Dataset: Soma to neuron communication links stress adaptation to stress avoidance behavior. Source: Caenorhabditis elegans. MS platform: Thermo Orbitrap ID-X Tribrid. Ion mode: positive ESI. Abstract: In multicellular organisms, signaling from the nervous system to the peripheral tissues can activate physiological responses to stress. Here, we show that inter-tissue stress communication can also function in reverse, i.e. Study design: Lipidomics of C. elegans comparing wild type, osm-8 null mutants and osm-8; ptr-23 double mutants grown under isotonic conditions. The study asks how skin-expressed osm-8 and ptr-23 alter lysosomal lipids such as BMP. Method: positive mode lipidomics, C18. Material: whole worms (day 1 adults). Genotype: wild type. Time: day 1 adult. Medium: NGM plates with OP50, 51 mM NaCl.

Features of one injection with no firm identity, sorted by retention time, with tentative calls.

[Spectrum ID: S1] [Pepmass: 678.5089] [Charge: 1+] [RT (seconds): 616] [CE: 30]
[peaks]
359.258/1000 C23H35O3+
285.222/123 C20H29O+
267.210/325 C20H27+
201.164/601 C15H21+
199.149/145
197.133/114
187.148/183 C14H19+
185.132/215 C14H17+
183.116/150 C14H15+
175.148/130 C13H19+
173.132/266 C13H17+
171.117/229 C13H15+
169.101/114 C13H13+
161.133/182 C12H17+
159.117/342 C12H15+
157.102/152 C12H13+
149.133/118
147.116/219 C11H15+
145.101/418 C11H13+
143.086/169 C11H11+
135.116/177 C10H15+
133.101/396 C10H13+
131.085/641 C10H11+
129.069/219 C10H9+
129.055/240 C6H9O3+
121.101/282 C9H13+
119.085/579 C9H11+
117.070/340 C9H9+
109.101/223 C8H13+
107.085/285 C8H11+
105.070/356 C8H9+
95.085/367 C7H11+
93.070/416 C7H9+
91.054/374 C7H7+
81.070/354 C6H9+
79.054/314 C6H7+
//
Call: Best ion formula, uncertain: C43H68NO5+.

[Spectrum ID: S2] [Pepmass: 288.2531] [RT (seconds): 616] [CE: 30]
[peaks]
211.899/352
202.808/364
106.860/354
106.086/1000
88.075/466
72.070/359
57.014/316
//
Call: Tentatively Lauryl diethanolamide, CCCCCCCCCCCC(=O)N(CCO)CCO or a related isomer (C16H33NO3, [M+H]+). Much of the strong signal is not assigned to this ion.

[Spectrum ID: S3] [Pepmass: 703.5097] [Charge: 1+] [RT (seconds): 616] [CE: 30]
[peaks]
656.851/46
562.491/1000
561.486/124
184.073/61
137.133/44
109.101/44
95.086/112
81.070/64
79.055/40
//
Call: The ion is C38H73NO8P+. The selected precursor is its M+1 isotope peak.

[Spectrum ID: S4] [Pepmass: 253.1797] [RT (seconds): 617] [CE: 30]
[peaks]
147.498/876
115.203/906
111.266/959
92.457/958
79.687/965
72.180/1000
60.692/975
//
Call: Best ion formula, uncertain: C15H25O3+. This scan alone may not settle the call. Much of the strong signal is not assigned to this ion.

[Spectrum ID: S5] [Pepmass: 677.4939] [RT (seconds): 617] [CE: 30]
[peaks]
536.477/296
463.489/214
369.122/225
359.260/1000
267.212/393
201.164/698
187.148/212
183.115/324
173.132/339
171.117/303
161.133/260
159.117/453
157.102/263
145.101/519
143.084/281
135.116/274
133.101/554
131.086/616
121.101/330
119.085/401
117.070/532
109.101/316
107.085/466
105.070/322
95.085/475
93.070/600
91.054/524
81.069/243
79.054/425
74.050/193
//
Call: Tentatively the lipid PE 31:1 (C36H70NO8P, [M+H]+). The selected precursor is its M+1 isotope peak.

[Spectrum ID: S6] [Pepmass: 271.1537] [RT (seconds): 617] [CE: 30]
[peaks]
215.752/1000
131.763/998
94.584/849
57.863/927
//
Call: Best ion formula, uncertain: C14H23O5+. This ion alone may not settle the call. Much of the strong signal is not assigned to this ion.

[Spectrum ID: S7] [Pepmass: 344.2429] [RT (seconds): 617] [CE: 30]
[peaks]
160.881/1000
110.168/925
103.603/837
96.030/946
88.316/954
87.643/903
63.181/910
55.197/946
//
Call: Best ion formula, uncertain: C18H34NO5+. This scan alone may not settle the call. Much of the strong signal is not assigned to this ion. The spectrum may be mixed.

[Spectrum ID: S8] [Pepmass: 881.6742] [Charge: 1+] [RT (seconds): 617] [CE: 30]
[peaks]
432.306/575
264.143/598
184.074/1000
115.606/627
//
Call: Likely formula C50H90NO8P ([M+NH4]+, ion C50H94N2O8P+).

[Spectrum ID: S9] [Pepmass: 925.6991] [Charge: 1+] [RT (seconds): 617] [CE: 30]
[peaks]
301.015/61
264.892/62
184.073/1000 C5H15NO4P+
154.607/51
116.620/53
//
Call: Likely the lipid PC 44:5;O (C52H94NO9P, [M+NH4]+).

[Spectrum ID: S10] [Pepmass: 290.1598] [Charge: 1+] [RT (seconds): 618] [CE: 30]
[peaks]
227.127/556 C12H19O4+
169.086/1000 C9H13O3+
107.298/404
105.511/400
66.949/329
//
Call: Best ion formula, uncertain: C13H24NO6+.

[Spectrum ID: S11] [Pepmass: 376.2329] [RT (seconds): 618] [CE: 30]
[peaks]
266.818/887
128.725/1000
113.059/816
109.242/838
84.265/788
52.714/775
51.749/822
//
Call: Best ion formula, uncertain: C18H34NO7+. This scan alone may not settle the call. Much of the strong signal is not assigned to this ion.

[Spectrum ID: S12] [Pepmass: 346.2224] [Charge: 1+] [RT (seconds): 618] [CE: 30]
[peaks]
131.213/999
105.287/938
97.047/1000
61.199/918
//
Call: Best ion formula, uncertain: C17H32NO6+. This scan alone may not settle the call. Much of the strong signal is not assigned to this ion.

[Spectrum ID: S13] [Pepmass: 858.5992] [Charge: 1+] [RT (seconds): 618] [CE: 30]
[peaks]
184.073/1000 C5H15NO4P+
184.052/51
//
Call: Likely formula C50H84NO8P ([M+H]+, ion C50H85NO8P+). Class: Glycerophospholipids.

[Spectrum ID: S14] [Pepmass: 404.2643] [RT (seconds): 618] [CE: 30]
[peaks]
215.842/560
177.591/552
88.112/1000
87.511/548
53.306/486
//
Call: Best ion formula, uncertain: C20H38NO7+. This ion alone may not settle the call. Much of the strong signal is not assigned to this ion. The spectrum may be mixed.

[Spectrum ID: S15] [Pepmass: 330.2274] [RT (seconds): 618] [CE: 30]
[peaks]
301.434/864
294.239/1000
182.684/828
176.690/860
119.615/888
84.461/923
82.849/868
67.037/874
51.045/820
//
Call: Best ion formula, uncertain: C17H32NO5+. This scan alone may not settle the call. Much of the strong signal is not assigned to this ion. The spectrum may be mixed.

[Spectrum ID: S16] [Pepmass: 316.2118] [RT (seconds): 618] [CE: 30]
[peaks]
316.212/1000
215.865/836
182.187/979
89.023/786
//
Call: Best ion formula, uncertain: C16H30NO5+. This scan alone may not settle the call. The spectrum may be mixed.
